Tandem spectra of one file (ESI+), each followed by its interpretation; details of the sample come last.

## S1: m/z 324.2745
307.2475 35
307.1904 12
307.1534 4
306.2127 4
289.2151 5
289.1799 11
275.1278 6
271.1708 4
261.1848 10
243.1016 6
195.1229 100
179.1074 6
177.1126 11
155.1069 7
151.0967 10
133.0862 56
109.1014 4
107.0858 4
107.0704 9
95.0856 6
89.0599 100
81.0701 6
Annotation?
[M+NH4]+ of C16H34O5; best candidate, uncertain: CCCCCCCCOCCOCCOCCOCCO. (p = 0.70). Retention 572 s.
Possible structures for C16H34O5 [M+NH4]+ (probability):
- CCCCCCCCOCCOCCOCCOCCO (70%)
- something else (30%)
Peak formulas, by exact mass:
- 307.2475 C16H35O5+ loss of NH3
- 195.1229 C8H19O5+
- 177.1126 C8H17O4+
- 155.1069 C9H15O2+
- 151.0967 C6H15O4+
- 133.0862 C6H13O3+
- 109.1014 C8H13+
- 107.0858 C8H11+
- 107.0704 C4H11O3+
- 95.0856 C7H11+
- 89.0599 C4H9O2+
- 81.0701 C6H9+

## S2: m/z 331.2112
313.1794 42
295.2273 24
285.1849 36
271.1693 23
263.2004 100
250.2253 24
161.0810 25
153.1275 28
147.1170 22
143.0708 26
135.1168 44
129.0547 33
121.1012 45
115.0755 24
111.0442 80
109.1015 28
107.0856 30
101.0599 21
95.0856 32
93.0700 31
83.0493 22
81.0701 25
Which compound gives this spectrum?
C17H31O6+; most likely C17H30O6 as [M+H]+. No structure assigned. (p = 0.93). Retention 584 s.
Peak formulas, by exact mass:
- 161.0810 C7H13O4+
- 153.1275 C10H17O+
- 147.1170 C11H15+
- 143.0708 C7H11O3+
- 135.1168 C10H15+
- 129.0547 C6H9O3+
- 121.1012 C9H13+
- 115.0755 C6H11O2+
- 111.0442 C6H7O2+
- 109.1015 C8H13+
- 107.0856 C8H11+
- 101.0599 C5H9O2+
- 95.0856 C7H11+
- 93.0700 C7H9+
- 83.0493 C5H7O+
- 81.0701 C6H9+

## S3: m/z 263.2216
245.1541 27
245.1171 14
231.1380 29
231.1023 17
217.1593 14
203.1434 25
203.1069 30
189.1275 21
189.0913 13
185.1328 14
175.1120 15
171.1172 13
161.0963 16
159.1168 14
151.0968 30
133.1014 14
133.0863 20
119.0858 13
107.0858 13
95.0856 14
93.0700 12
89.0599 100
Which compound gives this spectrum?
[M+H]+ of C14H30O4; a weak lead is 2-[2-(2-octoxyethoxy)ethoxy]ethanol, CCCCCCCCOCCOCCOCCO or something close to it. Retention 573 s.

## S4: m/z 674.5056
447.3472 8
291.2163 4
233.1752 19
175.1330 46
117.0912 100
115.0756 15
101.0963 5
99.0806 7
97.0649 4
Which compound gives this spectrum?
[M+NH4]+ of C33H68O12, probably PPG (11), CC(O)COC(C)COC(C)COC(C)COC(C)COC(C)COC(C)COC(C)COC(C)COC(C)COC(C)CO. (p = 0.71). Retention 570 s.
Possible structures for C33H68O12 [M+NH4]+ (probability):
- PPG (11), CC(O)COC(C)COC(C)COC(C)COC(C)COC(C)COC(C)COC(C)COC(C)COC(C)COC(C)CO (71%)
- something else (29%)
Peak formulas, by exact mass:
- 233.1752 C12H25O4+
- 175.1330 C9H19O3+
- 117.0912 C6H13O2+
- 115.0756 C6H11O2+
- 101.0963 C6H13O+
- 99.0806 C6H11O+

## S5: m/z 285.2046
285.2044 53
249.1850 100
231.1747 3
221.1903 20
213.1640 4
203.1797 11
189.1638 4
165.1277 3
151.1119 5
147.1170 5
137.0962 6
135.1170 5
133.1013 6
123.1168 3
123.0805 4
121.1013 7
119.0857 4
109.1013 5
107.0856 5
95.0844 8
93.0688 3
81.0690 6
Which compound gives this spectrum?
Low-mass fragments fit 137.0962 C9H13O+, 135.1170 C10H15+, 121.1013 C9H13+, 109.1013 C8H13+, 107.0856 C8H11+. Retention 572 s.

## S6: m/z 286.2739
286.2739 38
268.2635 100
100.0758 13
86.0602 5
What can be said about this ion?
C17H36NO2+; most likely C17H35NO2 as [M+H]+. No structure assigned. (p = 0.89). Retention 566 s.
Peak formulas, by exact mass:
- 286.2739 C17H36NO2+ precursor
- 268.2635 C17H34NO+ loss of H2O
- 100.0758 C5H10NO+
- 86.0602 C4H8NO+

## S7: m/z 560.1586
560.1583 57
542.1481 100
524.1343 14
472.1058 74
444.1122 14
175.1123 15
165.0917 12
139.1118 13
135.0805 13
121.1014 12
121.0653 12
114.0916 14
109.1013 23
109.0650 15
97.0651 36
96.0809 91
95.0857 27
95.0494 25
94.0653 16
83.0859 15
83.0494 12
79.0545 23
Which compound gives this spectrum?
Neutral losses: H2O to 542.1481. Low-mass fragments fit 165.0917 C10H13O2+, 139.1118 C9H15O+, 135.0805 C9H11O+, 121.1014 C9H13+, 121.0653 C8H9O+, 114.0916 C6H12NO+, 109.1013 C8H13+, 109.0650 C7H9O+, 97.0651 C6H9O+, 96.0809 C6H10N+, 95.0857 C7H11+, 95.0494 C6H7O+, 94.0653 C6H8N+, 83.0859 C6H11+, 83.0494 C5H7O+, 79.0545 C6H7+. Candidate ion formulas, none certain: C27H30NO10S+ (score 0.30, explains 96%). Retention 568 s.

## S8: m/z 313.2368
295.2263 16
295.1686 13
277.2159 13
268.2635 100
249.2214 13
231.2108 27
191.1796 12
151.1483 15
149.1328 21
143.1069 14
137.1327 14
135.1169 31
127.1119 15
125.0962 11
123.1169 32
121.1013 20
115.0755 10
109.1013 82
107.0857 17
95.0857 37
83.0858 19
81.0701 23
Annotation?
Composition C18H33O4+; not identified further. (p = 1.00). Retention 579 s.
Peak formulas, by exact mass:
- 295.2263 C18H31O3+ loss of H2O
- 277.2159 C18H29O2+ loss of 2 H2O
- 249.2214 C17H29O+ loss of CH2O2 + H2O
- 231.2108 C17H27+ loss of CH6O4
- 191.1796 C14H23+
- 151.1483 C11H19+
- 149.1328 C11H17+
- 143.1069 C8H15O2+
- 137.1327 C10H17+
- 135.1169 C10H15+
- 127.1119 C8H15O+
- 125.0962 C8H13O+
- 123.1169 C9H15+
- 121.1013 C9H13+
- 115.0755 C6H11O2+
- 109.1013 C8H13+
- 107.0857 C8H11+
- 95.0857 C7H11+
- 83.0858 C6H11+
- 81.0701 C6H9+

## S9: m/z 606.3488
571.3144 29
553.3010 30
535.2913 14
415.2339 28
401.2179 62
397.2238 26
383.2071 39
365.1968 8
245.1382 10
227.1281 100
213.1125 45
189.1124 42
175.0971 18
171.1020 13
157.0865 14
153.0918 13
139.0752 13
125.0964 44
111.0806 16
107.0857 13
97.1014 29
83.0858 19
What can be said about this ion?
Tentative composition C29H52NO12+. Retention 567 s.
Peak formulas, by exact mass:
- 571.3144 C29H47O11+ loss of H2O + NH3
- 553.3010 C29H45O10+ loss of 2 H2O + NH3
- 535.2913 C29H43O9+ loss of H9NO3
- 415.2339 C21H35O8+
- 401.2179 C20H33O8+
- 397.2238 C21H33O7+
- 383.2071 C20H31O7+
- 245.1382 C12H21O5+
- 227.1281 C12H19O4+
- 213.1125 C11H17O4+
- 189.1124 C9H17O4+
- 175.0971 C8H15O4+
- 171.1020 C9H15O3+
- 157.0865 C8H13O3+
- 153.0918 C9H13O2+
- 139.0752 C8H11O2+
- 125.0964 C8H13O+
- 111.0806 C7H11O+
- 107.0857 C8H11+
- 97.1014 C7H13+
- 83.0858 C6H11+

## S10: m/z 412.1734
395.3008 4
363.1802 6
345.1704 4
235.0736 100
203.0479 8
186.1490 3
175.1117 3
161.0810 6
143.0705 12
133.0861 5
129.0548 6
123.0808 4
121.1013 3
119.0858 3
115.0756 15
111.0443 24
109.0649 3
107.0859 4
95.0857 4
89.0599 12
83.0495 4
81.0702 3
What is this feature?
Tentative composition C17H31ClNO8+. (p = 0.67). Retention 577 s.
Peak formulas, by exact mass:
- 235.0736 C10H16ClO4+
- 203.0479 C9H12ClO3+
- 161.0810 C7H13O4+
- 143.0705 C7H11O3+
- 133.0861 C6H13O3+
- 129.0548 C6H9O3+
- 115.0756 C6H11O2+
- 111.0443 C6H7O2+
- 89.0599 C4H9O2+
- 83.0495 C5H7O+

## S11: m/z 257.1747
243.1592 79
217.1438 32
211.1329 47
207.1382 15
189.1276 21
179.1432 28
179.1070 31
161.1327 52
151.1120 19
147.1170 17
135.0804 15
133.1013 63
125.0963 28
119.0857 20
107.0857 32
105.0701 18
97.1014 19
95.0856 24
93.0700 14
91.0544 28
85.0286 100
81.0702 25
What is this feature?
C14H25O4+; most likely C14H24O4 as [M+H]+. No structure assigned. (p = 0.71). Retention 575 s.
Peak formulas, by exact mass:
- 243.1592 C13H23O4+ loss of CH2
- 217.1438 C11H21O4+ loss of C3H4
- 211.1329 C12H19O3+ loss of C2H6O
- 207.1382 C13H19O2+ loss of CH6O2
- 189.1276 C13H17O+ loss of CH8O3
- 179.1432 C12H19O+ loss of C2H6O3
- 179.1070 C11H15O2+ loss of C3H10O2
- 161.1327 C12H17+ loss of C2H8O4
- 151.1120 C10H15O+
- 147.1170 C11H15+
- 135.0804 C9H11O+
- 133.1013 C10H13+
- 125.0963 C8H13O+
- 119.0857 C9H11+
- 107.0857 C8H11+
- 105.0701 C8H9+
- 97.1014 C7H13+
- 95.0856 C7H11+
- 93.0700 C7H9+
- 91.0544 C7H7+
- 85.0286 C4H5O2+
- 81.0702 C6H9+

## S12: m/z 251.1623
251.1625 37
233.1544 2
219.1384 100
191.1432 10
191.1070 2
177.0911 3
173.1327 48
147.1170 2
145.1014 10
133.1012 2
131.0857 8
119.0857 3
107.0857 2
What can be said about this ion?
Composition C13H24NaO3+; not identified further. Another ion of the same compound would help confirm this. Some main peaks are unassigned, so the spectrum may be mixed. Retention 574 s.

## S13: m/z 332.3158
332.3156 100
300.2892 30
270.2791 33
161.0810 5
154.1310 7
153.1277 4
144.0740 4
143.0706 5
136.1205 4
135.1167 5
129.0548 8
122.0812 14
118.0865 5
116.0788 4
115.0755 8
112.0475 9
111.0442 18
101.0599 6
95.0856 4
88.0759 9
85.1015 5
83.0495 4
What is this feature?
Tentative composition C19H42NO3+. (p = 0.82). Retention 582 s.
Peak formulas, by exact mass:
- 332.3156 C19H42NO3+ precursor
- 300.2892 C18H38NO2+ loss of CH4O
- 270.2791 C17H36NO+ loss of C2H6O2
- 153.1277 C10H17O+
- 135.1167 C10H15+
- 122.0812 C4H12NO3+
- 118.0865 C5H12NO2+
- 115.0755 C6H11O2+
- 101.0599 C5H9O2+
- 95.0856 C7H11+
- 88.0759 C4H10NO+
- 85.1015 C6H13+
- 83.0495 C5H7O+

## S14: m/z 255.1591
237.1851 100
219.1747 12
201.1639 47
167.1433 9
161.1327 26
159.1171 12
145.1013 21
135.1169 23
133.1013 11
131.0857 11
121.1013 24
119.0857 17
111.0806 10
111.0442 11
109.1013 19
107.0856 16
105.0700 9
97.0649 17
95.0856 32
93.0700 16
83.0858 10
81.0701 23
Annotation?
Composition C14H23O4+; not identified further. (p = 0.97). Retention 582 s.
Peak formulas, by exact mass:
- 167.1433 C11H19O+ loss of C3H4O3
- 161.1327 C12H17+ loss of C2H6O4
- 159.1171 C12H15+ loss of C2H8O4
- 145.1013 C11H13+
- 135.1169 C10H15+
- 133.1013 C10H13+
- 131.0857 C10H11+
- 121.1013 C9H13+
- 119.0857 C9H11+
- 111.0806 C7H11O+
- 111.0442 C6H7O2+
- 109.1013 C8H13+
- 107.0856 C8H11+
- 105.0700 C8H9+
- 97.0649 C6H9O+
- 95.0856 C7H11+
- 93.0700 C7H9+
- 83.0858 C6H11+
- 81.0701 C6H9+

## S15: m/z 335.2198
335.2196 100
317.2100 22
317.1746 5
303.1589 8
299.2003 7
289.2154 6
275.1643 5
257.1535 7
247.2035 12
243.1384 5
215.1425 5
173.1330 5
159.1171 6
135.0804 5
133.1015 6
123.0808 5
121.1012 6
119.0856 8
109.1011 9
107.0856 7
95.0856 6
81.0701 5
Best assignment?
Tentative composition C18H32NaO4+. (p = 0.57). Retention 580 s.
Peak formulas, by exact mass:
- 335.2196 C18H32NaO4+ precursor
- 317.2100 C18H30NaO3+ loss of H2O
- 247.2035 C15H28NaO+ loss of C3H4O3
- 215.1425 C15H19O+
- 173.1330 C13H17+
- 159.1171 C12H15+
- 135.0804 C9H11O+
- 133.1015 C10H13+
- 123.0808 C8H11O+
- 121.1012 C9H13+
- 119.0856 C9H11+
- 109.1011 C8H13+
- 107.0856 C8H11+
- 95.0856 C7H11+
- 81.0701 C6H9+

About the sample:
Source given for the study: environmental samples
Acquired on: Q-Exactive
Preparation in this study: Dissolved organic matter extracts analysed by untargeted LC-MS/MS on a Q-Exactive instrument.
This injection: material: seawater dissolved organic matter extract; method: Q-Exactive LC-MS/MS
Project: DOM Scripps Pier - 02162016
Accession: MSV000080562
